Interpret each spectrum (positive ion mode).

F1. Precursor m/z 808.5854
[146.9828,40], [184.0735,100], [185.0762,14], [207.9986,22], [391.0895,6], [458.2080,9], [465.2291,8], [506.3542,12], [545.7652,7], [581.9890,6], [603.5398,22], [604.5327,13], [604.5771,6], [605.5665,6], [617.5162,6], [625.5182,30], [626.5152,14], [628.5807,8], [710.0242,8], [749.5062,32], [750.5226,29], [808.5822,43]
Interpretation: Probably PC 38:5, C46H82NO8P, as [M+H]+. (p = 0.76). Retention time: 8.1 min.
Annotated peaks: 506.3542: C30H51O4P+•; 603.5398: C42H69NO+•; 604.5327: C38H70NO4+; 605.5665: C43H73O+; 617.5162: C39H69O5+; 750.5226: C43H75O8P+•; 808.5822: C46H83NO8P+ (precursor)

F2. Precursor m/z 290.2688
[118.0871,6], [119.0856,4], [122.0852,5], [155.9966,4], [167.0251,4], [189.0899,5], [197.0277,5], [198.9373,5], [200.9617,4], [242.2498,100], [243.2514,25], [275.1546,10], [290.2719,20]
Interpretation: Tentative composition C16H36NO3+. A better scan would help confirm this. Retention time: 5.4 min.

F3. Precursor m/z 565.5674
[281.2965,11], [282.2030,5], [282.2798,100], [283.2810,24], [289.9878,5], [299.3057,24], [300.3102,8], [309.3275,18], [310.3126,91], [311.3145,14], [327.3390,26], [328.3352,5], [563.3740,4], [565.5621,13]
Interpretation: The ion is C36H73N2O2+. A better scan would help confirm this. Retention time: 9.2 min.

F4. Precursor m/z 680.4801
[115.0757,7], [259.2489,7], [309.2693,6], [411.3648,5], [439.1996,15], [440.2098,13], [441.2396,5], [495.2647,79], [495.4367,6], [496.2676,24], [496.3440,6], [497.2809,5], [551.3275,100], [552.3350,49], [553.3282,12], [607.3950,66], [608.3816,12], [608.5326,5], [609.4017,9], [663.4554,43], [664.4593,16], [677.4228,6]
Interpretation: Likely Tris(2,4-di-tert-butylphenyl)phosphate, CC(C)(C)c1ccc(OP(=O)(Oc2ccc(C(C)(C)C)cc2C(C)(C)C)Oc2ccc(C(C)(C)C)cc2C(C)(C)C)c(C(C)(C)C)c1 (C42H63O4P, [M+NH4]+). Likely class: Organic phosphoric acids and derivatives. (p = 0.79). Retention time: 11.2 min.
Annotated peaks: 440.2098: C26H33O4P+•; 495.2647: C30H40O4P+; 497.2809: C30H42O4P+; 551.3275: C34H48O4P+; 552.3350: C34H49O4P+•; 663.4554: C42H64O4P+ (loss of NH3)
Chance of each structure for C42H63O4P [M+NH4]+: Tris(2,4-di-tert-butylphenyl)phosphate, CC(C)(C)c1ccc(OP(=O)(Oc2ccc(C(C)(C)C)cc2C(C)(C)C)Oc2ccc(C(C)(C)C)cc2C(C)(C)C)c(C(C)(C)C)c1 (0.79); other (0.21)

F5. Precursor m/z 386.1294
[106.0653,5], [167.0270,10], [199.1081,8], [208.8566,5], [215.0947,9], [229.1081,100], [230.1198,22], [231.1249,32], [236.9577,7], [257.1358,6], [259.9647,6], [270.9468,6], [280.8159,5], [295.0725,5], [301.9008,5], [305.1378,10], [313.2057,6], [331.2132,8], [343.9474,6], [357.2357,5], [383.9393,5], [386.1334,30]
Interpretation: C18H20N5O3S+; most likely C18H19N5O3S as [M+H]+. No structure assigned. A better scan would help confirm this. (p = 0.85). Retention time: 5.4 min.
Annotated peaks: 106.0653: C7H8N+; 167.0270: C7H7N2OS+; 199.1081: C9H15N2O3+; 229.1081: C12H13N4O+; 231.1249: C12H15N4O+

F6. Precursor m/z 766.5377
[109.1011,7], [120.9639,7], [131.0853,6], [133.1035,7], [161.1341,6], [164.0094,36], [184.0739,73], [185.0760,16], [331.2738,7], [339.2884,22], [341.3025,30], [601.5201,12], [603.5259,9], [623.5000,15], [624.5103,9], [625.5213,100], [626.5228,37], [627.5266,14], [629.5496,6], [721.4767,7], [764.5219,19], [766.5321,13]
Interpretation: Tentative composition C43H77NO8P+. (p = 0.70). Retention time: 9.2 min.
Annotated peaks: 109.1011: C8H13+; 131.0853: C10H11+; 339.2884: C21H39O3+; 601.5201: C39H69O4+; 624.5103: C37H71NO4P+; 625.5213: C41H69O4+; 629.5496: C41H73O4+; 721.4767: C41H70O8P+ (loss of C2H7N); 766.5321: C43H77NO8P+ (precursor)

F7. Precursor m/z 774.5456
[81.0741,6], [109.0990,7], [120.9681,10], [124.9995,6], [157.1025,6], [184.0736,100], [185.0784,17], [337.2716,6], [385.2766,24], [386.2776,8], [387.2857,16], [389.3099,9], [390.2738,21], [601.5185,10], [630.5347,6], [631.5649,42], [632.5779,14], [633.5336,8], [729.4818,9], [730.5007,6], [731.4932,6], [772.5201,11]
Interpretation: Tentative composition C45H77NO7P+. A better scan would help confirm this. (p = 0.58). Retention time: 9.4 min.
Annotated peaks: 120.9681: C2H2O4P+; 124.9995: C2H6O4P+; 385.2766: C28H35N+•; 601.5185: C39H69O4+; 631.5649: C41H75O4+; 632.5779: C44H74NO+; 729.4818: C43H70O7P+ (loss of C2H7N)

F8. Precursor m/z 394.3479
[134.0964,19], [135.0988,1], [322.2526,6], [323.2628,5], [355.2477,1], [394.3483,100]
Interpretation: Likely DODPA, CC(C)(C)CC(C)(C)c1ccc(Nc2ccc(C(C)(C)CC(C)(C)C)cc2)cc1 (C28H43N, [M+H]+). Likely class: Benzene and substituted derivatives. (p = 0.71). Retention time: 9.9 min.
Annotated peaks: 134.0964: C9H12N+; 322.2526: C23H32N+ from *C(C)(C)c1ccc(Nc2ccc(C(C)(C)CC(C)(C)C)cc2)cc1; 394.3483: C28H44N+ (precursor)
Chance of each structure for C28H43N [M+H]+: DODPA, CC(C)(C)CC(C)(C)c1ccc(Nc2ccc(C(C)(C)CC(C)(C)C)cc2)cc1 (0.71); CCCCCC(C)(C)c1ccc(Nc2ccc(C(C)(C)CCCCC)cc2)cc1 (0.12); CCC(C)(C)C(C)(C)c1ccc(Nc2ccc(C(C)(C)C(C)(C)CC)cc2)cc1 (0.04); other (0.13)

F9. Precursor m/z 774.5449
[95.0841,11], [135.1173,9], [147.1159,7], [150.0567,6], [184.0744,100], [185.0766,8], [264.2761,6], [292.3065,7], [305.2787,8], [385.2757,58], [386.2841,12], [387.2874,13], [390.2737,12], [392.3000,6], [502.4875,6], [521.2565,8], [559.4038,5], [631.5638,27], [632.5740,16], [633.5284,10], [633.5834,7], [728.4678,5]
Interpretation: The ion is C45H77NO7P+. Retention time: 8.8 min.

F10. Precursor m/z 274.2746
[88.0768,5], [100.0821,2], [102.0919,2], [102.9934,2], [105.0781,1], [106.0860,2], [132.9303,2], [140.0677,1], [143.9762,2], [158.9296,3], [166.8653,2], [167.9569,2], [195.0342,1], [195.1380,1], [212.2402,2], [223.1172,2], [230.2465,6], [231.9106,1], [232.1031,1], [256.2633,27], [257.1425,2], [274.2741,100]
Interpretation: The ion is C16H36NO2+. (p = 0.93). Retention time: 5.3 min.
Annotated peaks: 102.0919: C5H12NO+; 106.0860: C4H12NO2+; 256.2633: C16H34NO+ (loss of H2O); 274.2741: C16H36NO2+ (precursor)
Chance of each structure: Palmitic acid, CCCCCCCCCCCCCCCC(=O)O as [M+NH4]+ (0.28); Lauryldiethanolamine, CCCCCCCCCCCCN(CCO)CCO as [M+H]+ (0.10); other (0.62)

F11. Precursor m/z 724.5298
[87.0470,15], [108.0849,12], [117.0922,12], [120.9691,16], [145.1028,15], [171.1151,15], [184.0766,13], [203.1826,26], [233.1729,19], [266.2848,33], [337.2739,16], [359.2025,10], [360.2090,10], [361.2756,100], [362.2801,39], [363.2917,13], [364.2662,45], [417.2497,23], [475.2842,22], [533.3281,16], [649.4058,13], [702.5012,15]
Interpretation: C41H75NO7P+; most likely C41H74NO7P as [M+H]+. No structure assigned. (p = 0.79). Retention time: 9.6 min.
Annotated peaks: 120.9691: C2H2O4P+; 266.2848: C18H36N+; 337.2739: C21H37O3+; 363.2917: C26H37N+•; 475.2842: C24H44O7P+

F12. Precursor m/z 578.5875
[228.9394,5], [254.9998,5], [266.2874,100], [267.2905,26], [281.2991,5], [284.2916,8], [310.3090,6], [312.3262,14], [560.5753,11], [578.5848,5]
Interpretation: The ion is C38H76NO2+. A better scan would help confirm this. Much of the strong signal is not assigned to this ion. Retention time: 10.4 min.

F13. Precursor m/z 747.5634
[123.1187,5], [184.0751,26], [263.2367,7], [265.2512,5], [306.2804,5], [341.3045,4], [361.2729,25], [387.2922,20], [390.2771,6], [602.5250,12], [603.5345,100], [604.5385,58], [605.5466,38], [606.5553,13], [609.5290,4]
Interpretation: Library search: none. Tentative formulas, best first: C40H80N2O8P+ (88% of fragment height). Retention time: 9.4 min.

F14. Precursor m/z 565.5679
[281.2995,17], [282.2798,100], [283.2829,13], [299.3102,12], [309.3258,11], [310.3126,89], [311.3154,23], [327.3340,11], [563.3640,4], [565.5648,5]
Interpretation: The ion is C36H73N2O2+. A better scan would help confirm this. Retention time: 9.7 min.

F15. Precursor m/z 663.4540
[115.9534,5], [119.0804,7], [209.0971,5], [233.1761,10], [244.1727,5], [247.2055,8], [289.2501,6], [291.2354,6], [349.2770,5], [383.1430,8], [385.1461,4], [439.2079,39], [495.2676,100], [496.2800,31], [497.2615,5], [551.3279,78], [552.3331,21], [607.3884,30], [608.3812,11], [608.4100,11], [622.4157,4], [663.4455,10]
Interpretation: Likely Tris(2,4-di-tert-butylphenyl)phosphate, CC(C)(C)c1ccc(OP(=O)(Oc2ccc(C(C)(C)C)cc2C(C)(C)C)Oc2ccc(C(C)(C)C)cc2C(C)(C)C)c(C(C)(C)C)c1 (C42H63O4P, [M+H]+). (p = 0.79). Retention time: 11.2 min.
Annotated peaks: 209.0971: C15H13O+; 247.2055: C17H27O+; 495.2676: C30H40O4P+; 551.3279: C34H48O4P+; 607.3884: C38H56O4P+ (loss of C4H8)
Chance of each structure for C42H63O4P [M+H]+: Tris(2,4-di-tert-butylphenyl)phosphate, CC(C)(C)c1ccc(OP(=O)(Oc2ccc(C(C)(C)C)cc2C(C)(C)C)Oc2ccc(C(C)(C)C)cc2C(C)(C)C)c(C(C)(C)C)c1 (0.79); other (0.21)

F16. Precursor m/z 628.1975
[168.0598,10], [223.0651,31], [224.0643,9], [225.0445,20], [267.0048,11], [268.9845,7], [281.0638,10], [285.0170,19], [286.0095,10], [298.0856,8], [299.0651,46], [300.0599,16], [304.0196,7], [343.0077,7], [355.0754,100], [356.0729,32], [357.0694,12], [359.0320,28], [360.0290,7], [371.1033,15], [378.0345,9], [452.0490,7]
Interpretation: Reads as siloxane background ion. (p = 0.95). Retention time: 9.1 min.

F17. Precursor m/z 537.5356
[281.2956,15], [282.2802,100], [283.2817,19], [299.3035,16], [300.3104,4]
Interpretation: Tentatively N-[2-(hexadecanoylamino)ethyl]hexadecanamide, CCCCCCCCCCCCCCCC(=O)NCCNC(=O)CCCCCCCCCCCCCCC or a related isomer (C34H68N2O2, [M+H]+). A better scan would help confirm this. (p = 0.70). Retention time: 11.3 min.
Annotated peaks: 281.2956: C18H37N2+; 282.2802: C18H36NO+
Chance of each structure for C34H68N2O2 [M+H]+: N-[2-(hexadecanoylamino)ethyl]hexadecanamide, CCCCCCCCCCCCCCCC(=O)NCCNC(=O)CCCCCCCCCCCCCCC (0.70); other (0.30)

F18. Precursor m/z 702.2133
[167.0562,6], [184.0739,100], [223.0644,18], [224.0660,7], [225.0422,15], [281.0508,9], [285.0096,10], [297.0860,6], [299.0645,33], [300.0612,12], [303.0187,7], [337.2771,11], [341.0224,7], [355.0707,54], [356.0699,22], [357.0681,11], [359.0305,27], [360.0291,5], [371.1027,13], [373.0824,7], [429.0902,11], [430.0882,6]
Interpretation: Reads as siloxane background ion. (p = 0.95). Retention time: 9.5 min.

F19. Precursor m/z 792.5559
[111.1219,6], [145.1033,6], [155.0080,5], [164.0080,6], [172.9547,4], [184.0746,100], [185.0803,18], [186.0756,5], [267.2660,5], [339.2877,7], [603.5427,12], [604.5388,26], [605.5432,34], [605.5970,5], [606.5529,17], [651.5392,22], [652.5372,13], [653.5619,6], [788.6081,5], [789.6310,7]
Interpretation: Tentative composition C45H79NO8P+. Retention time: 9.0 min.

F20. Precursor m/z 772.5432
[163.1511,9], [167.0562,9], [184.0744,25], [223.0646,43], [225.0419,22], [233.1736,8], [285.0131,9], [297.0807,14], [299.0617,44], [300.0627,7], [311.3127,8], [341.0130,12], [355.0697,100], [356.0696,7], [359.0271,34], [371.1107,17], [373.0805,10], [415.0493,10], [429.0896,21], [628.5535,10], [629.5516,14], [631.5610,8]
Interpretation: Reads as siloxane background ion. A better scan would help confirm this. (p = 0.93). Retention time: 10.0 min.

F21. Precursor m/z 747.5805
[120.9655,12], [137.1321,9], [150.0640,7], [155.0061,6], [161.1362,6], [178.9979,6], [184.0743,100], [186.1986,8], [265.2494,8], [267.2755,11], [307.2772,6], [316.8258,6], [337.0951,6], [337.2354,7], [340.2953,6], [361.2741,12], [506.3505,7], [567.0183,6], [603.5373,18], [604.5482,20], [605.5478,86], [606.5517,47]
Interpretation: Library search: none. No confident formula. By mass alone: 137.1321 C10H17+. Retention time: 8.1 min.

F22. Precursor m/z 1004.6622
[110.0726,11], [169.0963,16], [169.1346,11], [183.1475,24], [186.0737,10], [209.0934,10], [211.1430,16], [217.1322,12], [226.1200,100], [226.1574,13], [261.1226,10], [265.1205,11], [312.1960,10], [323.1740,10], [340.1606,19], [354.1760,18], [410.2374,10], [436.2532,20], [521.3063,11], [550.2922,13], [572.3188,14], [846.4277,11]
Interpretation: Tentatively Surfactin B, CC(C)CCCCCCCCC1CC(=O)NC(CCC(=O)O)C(=O)NC(CC(C)C)C(=O)NC(CC(C)C)C(=O)NC(C(C)C)C(=O)NC(CC(=O)O)C(=O)NC(CC(C)C)C(=O)NC(CC(C)C)C(=O)O1 or a related isomer (C52H91N7O13, [M+H-H2O]+). (p = 0.56). Retention time: 5.1 min.
Annotated peaks: 169.0963: C8H13N2O2+; 217.1322: C11H15N5+•; 226.1200: C12H18O4+•; 261.1226: C14H17N2O3+; 265.1205: C14H13N6+; 312.1960: C20H26NO2+

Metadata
Acquired on: maXis
Sample metadata: method: positive ESI, C18 RP-UPLC, maXis Impact, methanol blank; run type: blank
Tags: breast milk, GNPS, SEED CMI
